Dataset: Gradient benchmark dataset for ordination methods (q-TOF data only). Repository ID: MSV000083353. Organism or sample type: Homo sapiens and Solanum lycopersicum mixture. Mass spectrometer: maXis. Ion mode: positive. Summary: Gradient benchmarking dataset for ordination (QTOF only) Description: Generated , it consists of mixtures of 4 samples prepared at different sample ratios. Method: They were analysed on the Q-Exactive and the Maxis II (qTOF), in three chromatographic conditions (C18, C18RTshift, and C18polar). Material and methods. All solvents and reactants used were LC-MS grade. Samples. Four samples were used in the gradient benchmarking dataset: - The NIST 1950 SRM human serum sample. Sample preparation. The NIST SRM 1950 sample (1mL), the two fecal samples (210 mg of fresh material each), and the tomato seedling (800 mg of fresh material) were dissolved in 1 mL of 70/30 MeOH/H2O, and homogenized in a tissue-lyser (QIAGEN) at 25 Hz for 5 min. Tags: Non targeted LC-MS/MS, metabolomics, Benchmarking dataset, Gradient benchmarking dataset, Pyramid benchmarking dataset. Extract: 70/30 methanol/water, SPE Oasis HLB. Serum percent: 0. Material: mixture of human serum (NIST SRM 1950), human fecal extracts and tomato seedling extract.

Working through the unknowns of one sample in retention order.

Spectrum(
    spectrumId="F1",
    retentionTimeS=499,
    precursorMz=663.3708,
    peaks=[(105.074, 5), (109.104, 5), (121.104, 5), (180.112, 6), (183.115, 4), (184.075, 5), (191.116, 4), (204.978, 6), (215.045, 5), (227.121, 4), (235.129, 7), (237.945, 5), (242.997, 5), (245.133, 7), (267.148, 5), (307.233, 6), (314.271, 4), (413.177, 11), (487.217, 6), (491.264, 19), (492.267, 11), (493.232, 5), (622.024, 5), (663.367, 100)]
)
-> Ion formula probably C34H56NaO11+. This spectrum alone may not be enough to confirm it. (p = 0.57).
Peak assignments: 183.115: C14H15+; 235.129: C12H20NaO3+; 242.997: C5H7O11+; 413.177: C18H30NaO9+; 487.217: C23H35O11+; 491.264: C27H39O8+; 492.267: C25H41NaO8+•; 663.367: precursor

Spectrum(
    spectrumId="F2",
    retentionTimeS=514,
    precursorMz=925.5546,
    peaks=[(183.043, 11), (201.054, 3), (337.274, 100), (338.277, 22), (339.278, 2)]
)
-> Likely formula C23H43O7P ([2M+H]+, ion C46H87O14P2+). Likely class: Glycerophospholipids. Another ion of the same compound would help confirm this. (p = 0.81).
Peak assignments: 183.043: C12H7O2+; 337.274: C21H37O3+

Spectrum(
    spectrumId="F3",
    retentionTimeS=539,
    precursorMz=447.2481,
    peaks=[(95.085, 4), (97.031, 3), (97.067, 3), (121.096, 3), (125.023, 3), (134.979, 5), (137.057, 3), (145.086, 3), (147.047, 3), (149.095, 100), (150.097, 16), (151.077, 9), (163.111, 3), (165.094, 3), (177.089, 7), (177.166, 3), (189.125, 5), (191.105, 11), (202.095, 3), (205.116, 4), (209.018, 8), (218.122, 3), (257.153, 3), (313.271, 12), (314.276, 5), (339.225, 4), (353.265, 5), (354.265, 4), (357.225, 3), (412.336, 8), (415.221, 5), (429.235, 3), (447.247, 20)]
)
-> [M+Na]+ of C20H41O7P; a weak lead is CCCCCCCCCCCCCCCC(=O)OCC(O)COP(=O)(O)OC or something close to it. Another ion of the same compound would help confirm this. (p = 0.69).
Peak assignments: 149.095: C10H13O+; 209.018: C4H11NaO6P+; 353.265: C19H38NaO4+; 415.221: C19H37NaO6P+; 447.247: precursor

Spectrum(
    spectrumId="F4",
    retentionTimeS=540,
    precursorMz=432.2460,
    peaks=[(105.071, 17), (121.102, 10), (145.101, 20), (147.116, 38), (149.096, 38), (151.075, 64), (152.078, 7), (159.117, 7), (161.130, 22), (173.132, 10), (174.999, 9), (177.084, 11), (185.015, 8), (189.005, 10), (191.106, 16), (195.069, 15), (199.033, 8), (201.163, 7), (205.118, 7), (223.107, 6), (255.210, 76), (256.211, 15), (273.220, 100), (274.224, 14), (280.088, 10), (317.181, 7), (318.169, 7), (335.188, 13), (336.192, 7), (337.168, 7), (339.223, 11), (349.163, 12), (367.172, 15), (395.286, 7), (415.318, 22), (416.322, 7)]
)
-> Small ions: 173.132 C13H17+, 159.117 C12H15+, 149.096 C10H13O+, 147.116 C11H15+, 145.101 C11H13+, 121.102 C9H13+.

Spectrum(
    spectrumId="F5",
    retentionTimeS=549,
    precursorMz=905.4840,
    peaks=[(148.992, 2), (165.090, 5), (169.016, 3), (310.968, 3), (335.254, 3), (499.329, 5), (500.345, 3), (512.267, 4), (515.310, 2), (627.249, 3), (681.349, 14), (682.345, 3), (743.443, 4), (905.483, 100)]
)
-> Ion formula probably C46H74NaO16+. A better scan would help confirm this. (p = 0.70).
Peak assignments: 165.090: C10H13O2+; 335.254: C19H36NaO3+; 500.345: C29H49NaO5+•; 515.310: C32H44NaO4+; 681.349: C35H53O13+; 743.443: C35H67O16+; 905.483: precursor

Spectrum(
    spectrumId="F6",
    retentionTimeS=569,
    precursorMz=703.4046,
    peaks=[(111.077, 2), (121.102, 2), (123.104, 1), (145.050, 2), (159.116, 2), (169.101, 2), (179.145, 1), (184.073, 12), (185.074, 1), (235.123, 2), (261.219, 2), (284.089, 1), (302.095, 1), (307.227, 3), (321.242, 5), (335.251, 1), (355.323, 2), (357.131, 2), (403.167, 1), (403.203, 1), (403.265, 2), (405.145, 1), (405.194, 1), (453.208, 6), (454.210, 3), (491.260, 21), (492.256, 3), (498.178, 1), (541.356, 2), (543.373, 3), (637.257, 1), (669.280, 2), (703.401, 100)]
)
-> Small ions: 169.101 C13H13+, 159.116 C12H15+.

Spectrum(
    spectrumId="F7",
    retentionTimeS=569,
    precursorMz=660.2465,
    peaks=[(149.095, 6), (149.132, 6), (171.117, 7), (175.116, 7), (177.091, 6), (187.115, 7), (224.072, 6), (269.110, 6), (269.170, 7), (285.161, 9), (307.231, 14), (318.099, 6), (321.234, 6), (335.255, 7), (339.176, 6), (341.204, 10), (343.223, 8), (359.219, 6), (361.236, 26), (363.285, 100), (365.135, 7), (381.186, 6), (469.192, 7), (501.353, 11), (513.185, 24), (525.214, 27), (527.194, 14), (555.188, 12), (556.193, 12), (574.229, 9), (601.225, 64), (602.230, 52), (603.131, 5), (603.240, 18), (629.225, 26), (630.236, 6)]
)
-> Small ions: 171.117 C13H15+, 149.132 C11H17+.

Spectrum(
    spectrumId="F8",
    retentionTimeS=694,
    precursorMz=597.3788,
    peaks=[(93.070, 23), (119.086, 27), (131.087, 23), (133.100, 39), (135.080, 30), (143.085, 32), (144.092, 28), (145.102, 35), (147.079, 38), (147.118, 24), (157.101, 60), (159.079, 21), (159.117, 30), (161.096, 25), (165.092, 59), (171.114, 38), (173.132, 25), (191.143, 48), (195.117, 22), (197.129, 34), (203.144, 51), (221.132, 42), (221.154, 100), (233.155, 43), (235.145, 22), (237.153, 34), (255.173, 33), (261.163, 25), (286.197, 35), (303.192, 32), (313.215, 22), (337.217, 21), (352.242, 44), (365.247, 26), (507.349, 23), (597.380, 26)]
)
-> Small ions: 173.132 C13H17+, 157.101 C12H13+, 143.085 C11H11+, 119.086 C9H11+, 93.070 C7H9+.

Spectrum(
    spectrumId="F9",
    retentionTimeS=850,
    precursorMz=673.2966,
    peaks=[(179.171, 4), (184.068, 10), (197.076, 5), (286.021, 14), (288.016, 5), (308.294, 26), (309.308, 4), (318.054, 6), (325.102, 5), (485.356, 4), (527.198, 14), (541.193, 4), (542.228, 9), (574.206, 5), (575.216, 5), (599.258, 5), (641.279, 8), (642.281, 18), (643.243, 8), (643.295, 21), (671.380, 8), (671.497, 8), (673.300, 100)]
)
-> Ion formula probably C38H42N4NaO6+. Another ion of the same compound would help confirm this.

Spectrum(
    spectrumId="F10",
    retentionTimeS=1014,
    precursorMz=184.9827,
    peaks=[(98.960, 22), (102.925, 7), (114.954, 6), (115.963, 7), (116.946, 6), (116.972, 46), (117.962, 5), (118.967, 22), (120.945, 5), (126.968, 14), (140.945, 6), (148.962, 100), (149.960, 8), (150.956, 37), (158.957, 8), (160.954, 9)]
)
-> Likely inorganic or metal-containing ion. (p = 0.80)
